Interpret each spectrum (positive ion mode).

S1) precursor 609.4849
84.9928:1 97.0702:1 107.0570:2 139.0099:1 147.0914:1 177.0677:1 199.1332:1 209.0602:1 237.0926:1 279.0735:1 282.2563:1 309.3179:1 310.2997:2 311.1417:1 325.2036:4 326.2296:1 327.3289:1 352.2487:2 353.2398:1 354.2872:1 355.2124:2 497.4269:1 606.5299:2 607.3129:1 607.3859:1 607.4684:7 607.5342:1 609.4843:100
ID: Formula candidates: C35H65N2O6+, score 0.19. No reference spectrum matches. Retention time: 10.9 min.

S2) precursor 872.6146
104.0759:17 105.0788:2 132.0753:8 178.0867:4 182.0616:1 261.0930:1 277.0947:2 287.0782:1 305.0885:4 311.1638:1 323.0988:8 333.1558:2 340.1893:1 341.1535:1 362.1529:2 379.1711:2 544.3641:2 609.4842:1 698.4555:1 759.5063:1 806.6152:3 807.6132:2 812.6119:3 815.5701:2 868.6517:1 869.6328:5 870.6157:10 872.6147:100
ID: No confident formula. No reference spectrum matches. Retention time: 10.6 min.

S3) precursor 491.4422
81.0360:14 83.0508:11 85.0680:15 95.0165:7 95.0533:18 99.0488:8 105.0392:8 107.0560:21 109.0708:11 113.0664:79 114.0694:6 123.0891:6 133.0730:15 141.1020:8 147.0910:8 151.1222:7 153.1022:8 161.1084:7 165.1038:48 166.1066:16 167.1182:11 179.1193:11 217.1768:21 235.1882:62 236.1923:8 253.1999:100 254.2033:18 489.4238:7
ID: By mass alone: 167.1182 C9H15N2O+, 153.1022 C8H13N2O+, 141.1020 C7H13N2O+. No confident formula. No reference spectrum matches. Retention time: 10.8 min.

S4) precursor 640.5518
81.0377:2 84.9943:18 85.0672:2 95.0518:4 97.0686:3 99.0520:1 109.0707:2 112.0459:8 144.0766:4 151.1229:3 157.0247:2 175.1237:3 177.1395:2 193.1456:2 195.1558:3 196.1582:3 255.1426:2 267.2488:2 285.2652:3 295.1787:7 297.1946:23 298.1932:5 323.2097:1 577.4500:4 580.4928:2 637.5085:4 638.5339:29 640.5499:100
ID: By mass alone: 151.1229 C9H15N2+, 144.0766 C5H10N3O2+. No confident formula. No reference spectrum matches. Retention time: 11.0 min.

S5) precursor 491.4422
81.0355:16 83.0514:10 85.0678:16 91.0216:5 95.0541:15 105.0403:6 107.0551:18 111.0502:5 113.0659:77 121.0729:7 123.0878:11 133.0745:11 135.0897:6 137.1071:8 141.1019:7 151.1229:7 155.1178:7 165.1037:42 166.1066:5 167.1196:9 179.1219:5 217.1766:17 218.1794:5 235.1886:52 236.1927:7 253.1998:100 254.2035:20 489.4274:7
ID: By mass alone: 155.1178 C8H15N2O+, 151.1229 C9H15N2+, 141.1019 C7H13N2O+, 137.1071 C8H13N2+. No confident formula. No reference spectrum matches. Retention time: 10.7 min.

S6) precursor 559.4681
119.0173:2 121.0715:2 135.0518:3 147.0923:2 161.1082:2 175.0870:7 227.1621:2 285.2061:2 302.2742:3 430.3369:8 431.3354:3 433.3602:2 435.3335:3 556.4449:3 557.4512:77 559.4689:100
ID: Formula candidates: C31H63N2O6+, score 0.14. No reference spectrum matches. Retention time: 10.6 min.

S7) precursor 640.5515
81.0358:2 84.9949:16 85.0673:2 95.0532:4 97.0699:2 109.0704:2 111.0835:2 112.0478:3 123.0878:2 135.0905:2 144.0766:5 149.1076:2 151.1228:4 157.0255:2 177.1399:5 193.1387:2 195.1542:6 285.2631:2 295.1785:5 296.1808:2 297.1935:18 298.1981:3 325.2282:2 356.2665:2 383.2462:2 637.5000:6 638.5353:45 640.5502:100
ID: By mass alone: 151.1228 C9H15N2+, 144.0766 C5H10N3O2+. No confident formula. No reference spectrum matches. Retention time: 10.8 min.

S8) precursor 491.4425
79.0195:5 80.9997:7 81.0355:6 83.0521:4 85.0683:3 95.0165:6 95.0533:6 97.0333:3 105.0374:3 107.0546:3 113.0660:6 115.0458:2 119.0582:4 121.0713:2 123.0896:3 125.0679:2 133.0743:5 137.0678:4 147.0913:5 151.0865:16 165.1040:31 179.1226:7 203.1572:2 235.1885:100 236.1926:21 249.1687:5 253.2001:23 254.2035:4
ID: By mass alone: 151.0865 C8H11N2O+. No confident formula. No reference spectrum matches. Retention time: 10.8 min.

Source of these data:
Sample origin: Lobophytum sp.
MS platform: maXis
Run details: material: soft coral extract
Project: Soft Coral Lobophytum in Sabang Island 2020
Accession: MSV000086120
